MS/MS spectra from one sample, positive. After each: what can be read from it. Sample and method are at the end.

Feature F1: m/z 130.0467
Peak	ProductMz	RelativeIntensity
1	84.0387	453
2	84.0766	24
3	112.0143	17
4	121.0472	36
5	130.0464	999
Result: Ion formula C3H9NNaO3+; adduct and structure open. This scan alone may not settle the call. Elutes at 18 s.

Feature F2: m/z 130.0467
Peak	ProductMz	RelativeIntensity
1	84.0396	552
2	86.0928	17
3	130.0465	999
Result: Ion formula C3H9NNaO3+; adduct and structure open. This scan alone may not settle the call. Elutes at 20 s.

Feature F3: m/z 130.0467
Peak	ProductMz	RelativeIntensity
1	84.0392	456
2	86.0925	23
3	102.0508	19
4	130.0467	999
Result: Ion formula C3H9NNaO3+; adduct and structure open. This scan alone may not settle the call. Elutes at 21 s.

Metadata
Organism: Homo sapiens
MS platform: maXis
Study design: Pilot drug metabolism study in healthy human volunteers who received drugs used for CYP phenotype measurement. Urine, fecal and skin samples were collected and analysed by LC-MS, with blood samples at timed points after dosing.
Material: skin
Clinical group: healthy
Project: DrugMetabolism
Accession: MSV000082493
